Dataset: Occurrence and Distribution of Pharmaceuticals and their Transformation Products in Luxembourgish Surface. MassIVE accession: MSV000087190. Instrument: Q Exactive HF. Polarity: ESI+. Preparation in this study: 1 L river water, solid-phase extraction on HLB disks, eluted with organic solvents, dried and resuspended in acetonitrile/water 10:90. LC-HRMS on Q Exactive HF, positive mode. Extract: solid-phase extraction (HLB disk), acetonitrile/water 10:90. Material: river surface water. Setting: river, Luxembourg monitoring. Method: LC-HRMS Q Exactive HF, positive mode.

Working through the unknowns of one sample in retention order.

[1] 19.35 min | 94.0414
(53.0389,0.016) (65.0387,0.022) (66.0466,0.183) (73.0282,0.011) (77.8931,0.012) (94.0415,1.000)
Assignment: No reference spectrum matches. No confident formula. Neutral losses: CO to 66.0466. By mass alone: 65.0387 C5H5+, 53.0389 C4H5+.

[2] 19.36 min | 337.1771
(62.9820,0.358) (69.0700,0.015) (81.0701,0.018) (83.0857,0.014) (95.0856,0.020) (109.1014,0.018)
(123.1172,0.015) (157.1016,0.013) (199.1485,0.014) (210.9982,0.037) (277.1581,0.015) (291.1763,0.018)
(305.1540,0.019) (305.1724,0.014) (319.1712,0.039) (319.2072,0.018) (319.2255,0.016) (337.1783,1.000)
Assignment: Best ion formula, uncertain: C20H26NaO3+. A better scan would help confirm this.

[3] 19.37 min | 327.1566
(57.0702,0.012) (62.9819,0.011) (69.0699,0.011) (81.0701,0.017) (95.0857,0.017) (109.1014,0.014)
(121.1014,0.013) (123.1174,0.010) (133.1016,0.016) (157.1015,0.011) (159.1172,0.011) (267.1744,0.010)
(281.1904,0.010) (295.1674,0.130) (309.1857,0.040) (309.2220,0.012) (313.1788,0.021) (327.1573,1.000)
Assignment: Best ion formula, uncertain: C18H24NaO4+. A better scan would help confirm this.
